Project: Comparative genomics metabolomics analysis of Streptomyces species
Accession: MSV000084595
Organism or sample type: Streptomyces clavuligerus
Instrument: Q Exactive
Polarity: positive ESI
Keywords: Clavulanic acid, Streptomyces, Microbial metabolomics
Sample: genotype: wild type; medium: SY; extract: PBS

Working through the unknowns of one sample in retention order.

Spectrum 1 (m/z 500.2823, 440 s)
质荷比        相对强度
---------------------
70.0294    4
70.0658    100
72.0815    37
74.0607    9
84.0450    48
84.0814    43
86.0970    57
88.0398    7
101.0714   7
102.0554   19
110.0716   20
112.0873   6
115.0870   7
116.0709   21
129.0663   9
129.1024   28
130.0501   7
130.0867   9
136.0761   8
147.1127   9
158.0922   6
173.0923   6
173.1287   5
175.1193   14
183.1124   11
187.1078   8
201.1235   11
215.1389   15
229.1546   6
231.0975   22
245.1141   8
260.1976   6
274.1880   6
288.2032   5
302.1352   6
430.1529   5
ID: Fragments with one fitting formula: 173.0923 C7H13N2O3+, 147.1127 C6H15N2O2+, 136.0761 C8H10NO+, 130.0867 C6H12NO2+, 130.0501 C5H8NO3+, 129.1024 C6H13N2O+, 129.0663 C5H9N2O2+, 116.0709 C5H10NO2+, 115.0870 C5H11N2O+, 112.0873 C5H10N3+, 110.0716 C5H8N3+, 102.0554 C4H8NO2+, 101.0714 C4H9N2O+, 88.0398 C3H6NO2+, 86.0970 C5H12N+, 84.0814 C5H10N+, 84.0450 C4H6NO+, 74.0607 C3H8NO+. Often a marker: 110.0716 (histidine immonium), 86.0970 (leucine or isoleucine immonium), 84.0814 (lysine or pipecolate immonium); isomers are possible. No confident formula. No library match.

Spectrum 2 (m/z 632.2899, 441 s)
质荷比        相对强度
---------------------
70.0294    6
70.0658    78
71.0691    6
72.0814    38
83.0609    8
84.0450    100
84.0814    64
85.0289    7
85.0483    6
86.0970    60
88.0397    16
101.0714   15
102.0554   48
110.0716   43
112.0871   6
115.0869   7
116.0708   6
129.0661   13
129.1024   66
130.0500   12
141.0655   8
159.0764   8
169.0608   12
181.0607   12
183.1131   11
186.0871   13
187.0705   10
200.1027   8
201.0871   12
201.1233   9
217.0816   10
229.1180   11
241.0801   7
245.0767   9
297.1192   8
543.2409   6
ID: Fragments with one fitting formula: 169.0608 C7H9N2O3+, 159.0764 C6H11N2O3+, 130.0500 C5H8NO3+, 129.1024 C6H13N2O+, 129.0661 C5H9N2O2+, 116.0708 C5H10NO2+, 115.0869 C5H11N2O+, 112.0871 C5H10N3+, 110.0716 C5H8N3+, 102.0554 C4H8NO2+, 101.0714 C4H9N2O+, 88.0397 C3H6NO2+, 86.0970 C5H12N+, 85.0289 C4H5O2+, 84.0814 C5H10N+, 84.0450 C4H6NO+, 83.0609 C4H7N2+, 72.0814 C4H10N+, 70.0294 C3H4NO+. Often a marker: 110.0716 (histidine immonium), 86.0970 (leucine or isoleucine immonium), 84.0814 (lysine or pipecolate immonium); isomers are possible. No confident formula. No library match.

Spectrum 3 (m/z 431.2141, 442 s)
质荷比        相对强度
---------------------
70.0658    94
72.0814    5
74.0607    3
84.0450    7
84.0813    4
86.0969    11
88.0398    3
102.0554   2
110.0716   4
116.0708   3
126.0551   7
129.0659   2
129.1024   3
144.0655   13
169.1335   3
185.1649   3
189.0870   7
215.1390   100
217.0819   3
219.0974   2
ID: Fragments with one fitting formula: 144.0655 C6H10NO3+, 126.0551 C6H8NO2+, 86.0969 C5H12N+, 84.0450 C4H6NO+, 72.0814 C4H10N+, 70.0658 C4H8N+. Often a marker: 70.0658 (proline immonium); isomers are possible. Candidate ion formulas, none certain: C18H31N4O8+ (100% of fragment height). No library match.

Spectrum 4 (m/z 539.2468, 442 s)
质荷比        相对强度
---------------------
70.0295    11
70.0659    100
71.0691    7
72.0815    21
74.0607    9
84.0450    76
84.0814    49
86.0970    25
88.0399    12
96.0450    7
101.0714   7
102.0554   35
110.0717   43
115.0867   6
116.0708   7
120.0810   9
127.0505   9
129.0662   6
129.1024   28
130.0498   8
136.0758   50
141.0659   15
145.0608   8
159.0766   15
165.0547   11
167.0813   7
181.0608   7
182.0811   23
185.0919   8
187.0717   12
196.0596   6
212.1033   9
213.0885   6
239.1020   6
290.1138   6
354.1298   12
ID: Fragments with one fitting formula: 159.0766 C6H11N2O3+, 145.0608 C5H9N2O3+, 141.0659 C6H9N2O2+, 136.0758 C8H10NO+, 130.0498 C5H8NO3+, 129.1024 C6H13N2O+, 129.0662 C5H9N2O2+, 127.0505 C5H7N2O2+, 120.0810 C8H10N+, 116.0708 C5H10NO2+, 115.0867 C5H11N2O+, 110.0717 C5H8N3+, 102.0554 C4H8NO2+, 101.0714 C4H9N2O+, 96.0450 C5H6NO+, 88.0399 C3H6NO2+, 86.0970 C5H12N+, 84.0814 C5H10N+, 84.0450 C4H6NO+, 74.0607 C3H8NO+. Often a marker: 136.0758 (tyrosine immonium), 110.0717 (histidine immonium), 86.0970 (leucine or isoleucine immonium); isomers are possible. No confident formula. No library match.

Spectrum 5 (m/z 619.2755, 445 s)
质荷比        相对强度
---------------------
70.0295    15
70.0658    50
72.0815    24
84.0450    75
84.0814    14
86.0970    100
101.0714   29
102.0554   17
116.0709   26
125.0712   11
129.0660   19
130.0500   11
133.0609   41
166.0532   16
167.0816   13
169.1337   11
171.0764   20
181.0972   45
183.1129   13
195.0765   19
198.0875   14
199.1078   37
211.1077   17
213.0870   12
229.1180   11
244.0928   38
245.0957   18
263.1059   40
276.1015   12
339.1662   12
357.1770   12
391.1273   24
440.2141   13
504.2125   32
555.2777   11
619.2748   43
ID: Best ion formula, uncertain: C25H41N6O12+. The selected precursor is its M+2 isotope peak.

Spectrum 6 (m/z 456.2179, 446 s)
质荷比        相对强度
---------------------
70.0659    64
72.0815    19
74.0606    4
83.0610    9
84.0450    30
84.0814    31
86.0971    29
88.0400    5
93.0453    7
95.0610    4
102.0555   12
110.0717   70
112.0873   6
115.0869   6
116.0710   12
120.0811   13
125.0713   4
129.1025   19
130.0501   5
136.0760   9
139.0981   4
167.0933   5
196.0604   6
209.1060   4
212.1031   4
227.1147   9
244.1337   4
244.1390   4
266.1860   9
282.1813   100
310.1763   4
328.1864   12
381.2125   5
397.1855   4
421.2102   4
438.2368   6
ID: Fragments with one fitting formula: 136.0760 C8H10NO+, 129.1025 C6H13N2O+, 120.0811 C8H10N+, 116.0710 C5H10NO2+, 115.0869 C5H11N2O+, 112.0873 C5H10N3+, 110.0717 C5H8N3+, 102.0555 C4H8NO2+, 93.0453 C5H5N2+, 86.0971 C5H12N+, 84.0814 C5H10N+, 84.0450 C4H6NO+, 83.0610 C4H7N2+. Often a marker: 110.0717 (histidine immonium), 86.0971 (leucine or isoleucine immonium), 84.0814 (lysine or pipecolate immonium); isomers are possible. No confident formula. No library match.

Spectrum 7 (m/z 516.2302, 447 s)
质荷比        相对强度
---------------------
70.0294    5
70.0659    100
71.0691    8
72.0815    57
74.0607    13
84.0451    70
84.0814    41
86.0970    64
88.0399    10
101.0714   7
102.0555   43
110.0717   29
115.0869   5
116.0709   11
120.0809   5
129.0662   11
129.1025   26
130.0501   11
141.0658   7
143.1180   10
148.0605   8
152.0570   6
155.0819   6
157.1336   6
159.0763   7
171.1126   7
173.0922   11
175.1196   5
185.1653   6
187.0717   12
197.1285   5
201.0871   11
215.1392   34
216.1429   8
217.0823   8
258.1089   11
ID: Fragments with one fitting formula: 173.0922 C7H13N2O3+, 159.0763 C6H11N2O3+, 157.1336 C8H17N2O+, 155.0819 C7H11N2O2+, 148.0605 C5H10NO4+, 143.1180 C7H15N2O+, 141.0658 C6H9N2O2+, 130.0501 C5H8NO3+, 129.1025 C6H13N2O+, 129.0662 C5H9N2O2+, 120.0809 C8H10N+, 116.0709 C5H10NO2+, 115.0869 C5H11N2O+, 110.0717 C5H8N3+, 102.0555 C4H8NO2+, 101.0714 C4H9N2O+, 88.0399 C3H6NO2+, 86.0970 C5H12N+, 84.0814 C5H10N+, 84.0451 C4H6NO+. Often a marker: 110.0717 (histidine immonium), 86.0970 (leucine or isoleucine immonium), 84.0814 (lysine or pipecolate immonium); isomers are possible. No confident formula. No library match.

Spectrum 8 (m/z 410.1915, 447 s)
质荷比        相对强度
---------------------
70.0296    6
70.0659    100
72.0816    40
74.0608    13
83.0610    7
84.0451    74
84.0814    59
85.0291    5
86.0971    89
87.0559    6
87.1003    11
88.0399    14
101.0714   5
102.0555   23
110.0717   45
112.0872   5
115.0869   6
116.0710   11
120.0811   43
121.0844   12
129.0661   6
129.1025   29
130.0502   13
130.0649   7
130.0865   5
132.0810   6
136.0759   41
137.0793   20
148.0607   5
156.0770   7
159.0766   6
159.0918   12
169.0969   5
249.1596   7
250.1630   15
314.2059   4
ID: Fragments with one fitting formula: 159.0918 C10H11N2+, 159.0766 C6H11N2O3+, 156.0770 C6H10N3O2+, 136.0759 C8H10NO+, 132.0810 C9H10N+, 130.0865 C6H12NO2+, 130.0649 C9H8N+, 130.0502 C5H8NO3+, 129.1025 C6H13N2O+, 129.0661 C5H9N2O2+, 120.0811 C8H10N+, 116.0710 C5H10NO2+, 115.0869 C5H11N2O+, 110.0717 C5H8N3+, 102.0555 C4H8NO2+, 101.0714 C4H9N2O+, 88.0399 C3H6NO2+, 87.0559 C3H7N2O+, 86.0971 C5H12N+, 85.0291 C4H5O2+, 84.0814 C5H10N+, 84.0451 C4H6NO+, 83.0610 C4H7N2+. Often a marker: 136.0759 (tyrosine immonium), 120.0811 (phenylalanine immonium), 110.0717 (histidine immonium); isomers are possible. No confident formula. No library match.

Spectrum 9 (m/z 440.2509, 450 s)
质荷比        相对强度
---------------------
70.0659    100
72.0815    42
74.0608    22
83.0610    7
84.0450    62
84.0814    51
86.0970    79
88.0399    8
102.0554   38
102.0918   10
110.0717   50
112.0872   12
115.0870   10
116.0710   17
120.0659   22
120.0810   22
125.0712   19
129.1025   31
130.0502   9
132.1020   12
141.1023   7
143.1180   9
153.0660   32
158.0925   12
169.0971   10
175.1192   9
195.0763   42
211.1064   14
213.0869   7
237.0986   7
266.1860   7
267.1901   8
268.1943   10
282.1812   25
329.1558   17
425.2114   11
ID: Best ion formula, uncertain: C20H34N5O6+. This spectrum alone may not be enough to confirm it.
Peaks:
  m/z 70.0659 C4H8N+
  m/z 72.0815 C4H10N+
  m/z 74.0608 C3H8NO+
  m/z 83.0610 C4H7N2+
  m/z 84.0450 C4H6NO+
  m/z 84.0814 C5H10N+
  m/z 86.0970 C5H12N+
  m/z 88.0399 C3H6NO2+
  m/z 102.0554 C4H8NO2+
  m/z 102.0918 C5H12NO+
  m/z 110.0717 C5H8N3+
  m/z 112.0872 C5H10N3+
  m/z 115.0870 C5H11N2O+
  m/z 116.0710 C5H10NO2+
  m/z 120.0659 C4H10NO3+
  m/z 120.0810 C8H10N+
  m/z 125.0712 C6H9N2O+
  m/z 129.1025 C6H13N2O+
  m/z 130.0502 C5H8NO3+
  m/z 132.1020 C6H14NO2+
  m/z 141.1023 C7H13N2O+
  m/z 143.1180 C7H15N2O+
  m/z 153.0660 C7H9N2O2+
  m/z 158.0925 C6H12N3O2+
  m/z 169.0971 C8H13N2O2+
  m/z 175.1192 C6H15N4O2+
  m/z 195.0763 C9H11N2O3+
  m/z 213.0869 C9H13N2O4+
  m/z 237.0986 C10H13N4O3+
  m/z 266.1860 C14H24N3O2+
  m/z 282.1812 C14H24N3O3+

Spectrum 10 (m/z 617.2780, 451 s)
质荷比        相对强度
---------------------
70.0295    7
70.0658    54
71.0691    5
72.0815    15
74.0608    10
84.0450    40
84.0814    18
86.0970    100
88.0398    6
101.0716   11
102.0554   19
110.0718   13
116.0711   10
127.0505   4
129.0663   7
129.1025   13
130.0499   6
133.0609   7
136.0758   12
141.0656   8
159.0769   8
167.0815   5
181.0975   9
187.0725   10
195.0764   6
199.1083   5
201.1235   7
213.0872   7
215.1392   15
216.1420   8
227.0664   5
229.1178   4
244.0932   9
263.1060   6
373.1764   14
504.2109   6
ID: Best ion formula, uncertain: C25H41N6O12+. This spectrum alone may not be enough to confirm it.
Peaks:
  m/z 70.0295 C3H4NO+
  m/z 70.0658 C4H8N+
  m/z 72.0815 C4H10N+
  m/z 74.0608 C3H8NO+
  m/z 84.0450 C4H6NO+
  m/z 84.0814 C5H10N+
  m/z 86.0970 C5H12N+
  m/z 88.0398 C3H6NO2+
  m/z 101.0716 C4H9N2O+
  m/z 102.0554 C4H8NO2+
  m/z 110.0718 C5H8N3+
  m/z 116.0711 C5H10NO2+
  m/z 127.0505 C5H7N2O2+
  m/z 129.0663 C5H9N2O2+
  m/z 129.1025 C6H13N2O+
  m/z 130.0499 C5H8NO3+
  m/z 133.0609 C4H9N2O3+
  m/z 136.0758 C8H10NO+
  m/z 141.0656 C6H9N2O2+
  m/z 159.0769 C6H11N2O3+
  m/z 167.0815 C8H11N2O2+
  m/z 181.0975 C9H13N2O2+
  m/z 195.0764 C9H11N2O3+
  m/z 199.1083 C9H15N2O3+
  m/z 201.1235 C9H17N2O3+
  m/z 213.0872 C9H13N2O4+
  m/z 215.1392 C10H19N2O3+
  m/z 227.0664 C9H11N2O5+
  m/z 244.0932 C9H14N3O5+
  m/z 373.1764 C20H25N2O5+
  m/z 504.2109 C23H30N5O8+

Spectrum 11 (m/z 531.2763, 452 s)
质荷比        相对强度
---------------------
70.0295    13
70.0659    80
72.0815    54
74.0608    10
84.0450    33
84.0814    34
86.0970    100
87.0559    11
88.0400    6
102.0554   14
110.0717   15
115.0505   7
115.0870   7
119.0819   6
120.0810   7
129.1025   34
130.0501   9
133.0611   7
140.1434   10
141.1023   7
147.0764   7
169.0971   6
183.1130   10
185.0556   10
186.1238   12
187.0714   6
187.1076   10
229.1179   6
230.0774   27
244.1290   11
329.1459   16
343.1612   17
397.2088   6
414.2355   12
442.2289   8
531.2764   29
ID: Likely formula C22H38N6O9 ([M+H]+, ion C22H39N6O9+). Likely class: Carboxylic acids and derivatives. This scan alone may not settle the call.
Peaks:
  m/z 70.0295 C3H4NO+
  m/z 70.0659 C4H8N+
  m/z 72.0815 C4H10N+
  m/z 74.0608 C3H8NO+
  m/z 84.0450 C4H6NO+
  m/z 84.0814 C5H10N+
  m/z 86.0970 C5H12N+
  m/z 87.0559 C3H7N2O+
  m/z 88.0400 C3H6NO2+
  m/z 102.0554 C4H8NO2+
  m/z 110.0717 C5H8N3+
  m/z 115.0505 C4H7N2O2+
  m/z 115.0870 C5H11N2O+
  m/z 119.0819 C4H11N2O2+
  m/z 120.0810 C8H10N+
  m/z 129.1025 C6H13N2O+
  m/z 130.0501 C5H8NO3+
  m/z 133.0611 C4H9N2O3+
  m/z 140.1434 C9H18N+
  m/z 141.1023 C7H13N2O+
  m/z 147.0764 C5H11N2O3+
  m/z 169.0971 C8H13N2O2+
  m/z 183.1130 C9H15N2O2+
  m/z 185.0556 C7H9N2O4+
  m/z 186.1238 C8H16N3O2+
  m/z 187.0714 C7H11N2O4+
  m/z 187.1076 C8H15N2O3+
  m/z 229.1179 C10H17N2O4+
  m/z 230.0774 C8H12N3O5+
  m/z 244.1290 C10H18N3O4+
  m/z 329.1459 C13H21N4O6+
  m/z 343.1612 C14H23N4O6+
  m/z 397.2088 C18H29N4O6+
  m/z 414.2355 C18H32N5O6+
  m/z 531.2764 C22H39N6O9+ (precursor)

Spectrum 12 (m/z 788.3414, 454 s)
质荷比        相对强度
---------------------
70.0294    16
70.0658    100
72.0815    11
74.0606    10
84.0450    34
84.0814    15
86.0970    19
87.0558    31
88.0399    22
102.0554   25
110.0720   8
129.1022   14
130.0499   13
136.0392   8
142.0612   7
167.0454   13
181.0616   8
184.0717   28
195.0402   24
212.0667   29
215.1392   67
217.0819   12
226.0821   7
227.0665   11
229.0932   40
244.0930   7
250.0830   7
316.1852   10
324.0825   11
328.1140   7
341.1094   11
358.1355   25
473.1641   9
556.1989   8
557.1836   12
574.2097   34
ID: Likely formula C31H49N9O15 ([M+H]+, ion C31H50N9O15+).
Peaks:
  m/z 70.0294 C3H4NO+
  m/z 70.0658 C4H8N+
  m/z 72.0815 C4H10N+
  m/z 74.0606 C3H8NO+
  m/z 84.0450 C4H6NO+
  m/z 84.0814 C5H10N+
  m/z 86.0970 C5H12N+
  m/z 87.0558 C3H7N2O+
  m/z 88.0399 C3H6NO2+
  m/z 102.0554 C4H8NO2+
  m/z 110.0720 C5H8N3+
  m/z 129.1022 C6H13N2O+
  m/z 130.0499 C5H8NO3+
  m/z 136.0392 C7H6NO2+
  m/z 142.0612 C5H8N3O2+
  m/z 167.0454 C7H7N2O3+
  m/z 181.0616 C8H9N2O3+
  m/z 184.0717 C7H10N3O3+
  m/z 195.0402 C8H7N2O4+
  m/z 212.0667 C8H10N3O4+
  m/z 215.1392 C10H19N2O3+
  m/z 217.0819 C8H13N2O5+
  m/z 226.0821 C9H12N3O4+
  m/z 227.0665 C9H11N2O5+
  m/z 244.0930 C9H14N3O5+
  m/z 250.0830 C11H12N3O4+
  m/z 316.1852 C10H22N9O3+
  m/z 328.1140 C13H18N3O7+
  m/z 473.1641 C17H25N6O10+
  m/z 556.1989 C20H34N3O15+
  m/z 574.2097 C18H34N6O15+•

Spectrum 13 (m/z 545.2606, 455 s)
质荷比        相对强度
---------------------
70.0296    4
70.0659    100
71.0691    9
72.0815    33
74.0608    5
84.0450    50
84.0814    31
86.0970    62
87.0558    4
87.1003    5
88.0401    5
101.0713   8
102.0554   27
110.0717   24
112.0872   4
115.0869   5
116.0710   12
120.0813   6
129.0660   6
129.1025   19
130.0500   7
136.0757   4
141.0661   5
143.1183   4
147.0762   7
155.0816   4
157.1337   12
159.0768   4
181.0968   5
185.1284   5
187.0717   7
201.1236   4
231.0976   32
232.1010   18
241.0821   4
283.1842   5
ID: Fragments with one fitting formula: 157.1337 C8H17N2O+, 130.0500 C5H8NO3+, 129.1025 C6H13N2O+, 129.0660 C5H9N2O2+, 120.0813 C8H10N+, 116.0710 C5H10NO2+, 115.0869 C5H11N2O+, 110.0717 C5H8N3+, 102.0554 C4H8NO2+, 101.0713 C4H9N2O+, 86.0970 C5H12N+, 84.0814 C5H10N+, 84.0450 C4H6NO+. Often a marker: 110.0717 (histidine immonium), 86.0970 (leucine or isoleucine immonium), 84.0814 (lysine or pipecolate immonium); isomers are possible. No confident formula. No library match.

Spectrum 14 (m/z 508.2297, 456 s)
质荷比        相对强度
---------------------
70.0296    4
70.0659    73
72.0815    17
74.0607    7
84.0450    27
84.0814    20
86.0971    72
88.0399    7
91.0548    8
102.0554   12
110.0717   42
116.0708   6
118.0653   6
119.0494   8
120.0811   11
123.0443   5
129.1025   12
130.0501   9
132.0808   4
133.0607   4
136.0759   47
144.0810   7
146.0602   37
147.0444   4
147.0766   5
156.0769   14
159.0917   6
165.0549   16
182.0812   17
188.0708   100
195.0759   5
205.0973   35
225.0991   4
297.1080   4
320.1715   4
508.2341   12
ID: Fragments with one fitting formula: 159.0917 C10H11N2+, 156.0769 C6H10N3O2+, 144.0810 C10H10N+, 136.0759 C8H10NO+, 130.0501 C5H8NO3+, 129.1025 C6H13N2O+, 123.0443 C7H7O2+, 120.0811 C8H10N+, 118.0653 C8H8N+, 116.0708 C5H10NO2+, 110.0717 C5H8N3+, 102.0554 C4H8NO2+, 91.0548 C7H7+, 88.0399 C3H6NO2+, 86.0971 C5H12N+, 84.0814 C5H10N+, 84.0450 C4H6NO+, 74.0607 C3H8NO+. Often a marker: 136.0759 (tyrosine immonium), 110.0717 (histidine immonium), 86.0971 (leucine or isoleucine immonium); isomers are possible. No confident formula. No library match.

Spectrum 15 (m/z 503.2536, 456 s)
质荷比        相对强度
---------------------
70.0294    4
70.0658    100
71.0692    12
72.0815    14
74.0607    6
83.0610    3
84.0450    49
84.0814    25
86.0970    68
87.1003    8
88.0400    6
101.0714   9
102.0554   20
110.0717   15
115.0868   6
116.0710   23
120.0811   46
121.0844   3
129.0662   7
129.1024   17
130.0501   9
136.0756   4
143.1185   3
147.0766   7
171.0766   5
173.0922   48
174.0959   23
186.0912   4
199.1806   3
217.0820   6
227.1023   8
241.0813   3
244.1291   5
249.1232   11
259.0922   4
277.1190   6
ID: Fragments with one fitting formula: 173.0922 C7H13N2O3+, 171.0766 C7H11N2O3+, 147.0766 C5H11N2O3+, 130.0501 C5H8NO3+, 129.1024 C6H13N2O+, 129.0662 C5H9N2O2+, 120.0811 C8H10N+, 116.0710 C5H10NO2+, 115.0868 C5H11N2O+, 110.0717 C5H8N3+, 102.0554 C4H8NO2+, 101.0714 C4H9N2O+, 88.0400 C3H6NO2+, 86.0970 C5H12N+, 84.0814 C5H10N+, 84.0450 C4H6NO+, 74.0607 C3H8NO+. Often a marker: 120.0811 (phenylalanine immonium), 86.0970 (leucine or isoleucine immonium), 84.0814 (lysine or pipecolate immonium); isomers are possible. No confident formula. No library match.

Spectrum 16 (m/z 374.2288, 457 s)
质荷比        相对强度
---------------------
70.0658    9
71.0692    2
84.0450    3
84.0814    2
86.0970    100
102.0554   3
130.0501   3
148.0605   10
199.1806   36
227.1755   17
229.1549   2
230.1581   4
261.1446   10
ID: Tentatively Ile-Ile-Glu, CCC(C)C(N)C(=O)NC(C(=O)NC(CCC(=O)O)C(=O)O)C(C)CC or a related isomer (C17H31N3O6, [M+H]+).
Chance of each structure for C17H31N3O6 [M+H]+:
  Ile-Ile-Glu, CCC(C)C(N)C(=O)NC(C(=O)NC(CCC(=O)O)C(=O)O)C(C)CC, p=0.17
  Leu-Leu-Glu, CC(C)CC(N)C(=O)NC(CC(C)C)C(=O)NC(CCC(=O)O)C(=O)O, p=0.10
  Ile-Leu-Glu, CCC(C)C(N)C(=O)NC(CC(C)C)C(=O)NC(CCC(=O)O)C(=O)O, p=0.07
  Leu-Ile-Glu, CCC(C)C(NC(=O)C(N)CC(C)C)C(=O)NC(CCC(=O)O)C(=O)O, p=0.05
  none of these, p=0.61
Peaks:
  m/z 70.0658 C4H8N+
  m/z 86.0970 C5H12N+
  m/z 148.0605 C5H10NO4+
  m/z 199.1806 C11H23N2O+
  m/z 227.1755 C12H23N2O2+
  m/z 261.1446 C11H21N2O5+
